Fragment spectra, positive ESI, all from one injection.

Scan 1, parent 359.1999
69.0705 8 C5H9+
74.0970 19 C4H12N+
112.0760 100 C6H10NO+
314.1419 25
What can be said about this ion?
Tentative composition C17H31N2O4S+. Confidence 0.63. Eluted at 7.1 min.

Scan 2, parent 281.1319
106.0654 4 C7H8N+
134.0601 100 C8H8NO+
208.0790 20 C11H14NOS+ loss of C3H7NO
236.0739 18 C12H14NO2S+ loss of C2H7N
Which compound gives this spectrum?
Tentative composition C14H21N2O2S+. Confidence 0.57. Eluted at 7.1 min.

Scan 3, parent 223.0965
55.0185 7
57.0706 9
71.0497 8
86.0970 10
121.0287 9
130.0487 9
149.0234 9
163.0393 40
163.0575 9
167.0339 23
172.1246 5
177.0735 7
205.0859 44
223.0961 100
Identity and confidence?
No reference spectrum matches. Formula: undetermined. Neutral losses: H2O to 205.0859, C4H8 to 167.0339. Low-mass fragments fit 149.0234 C8H5O3+, 86.0970 C5H12N+, 71.0497 C4H7O+, 57.0706 C4H9+. Eluted at 7.1 min.

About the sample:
Instrument: Q Exactive HF
Study design: Exo-metabolomics of culture supernatant from iron oxidizing bacteria, compared with medium blanks. Supernatants were solid phase extracted and analysed by untargeted LC-MS/MS.
Preparation in this study: Culture supernatant extracted by solid phase extraction (PPL); untargeted LC-MS/MS on Q Exactive HF.
Extract: solid phase extraction (PPL)
Material: culture supernatant
Project: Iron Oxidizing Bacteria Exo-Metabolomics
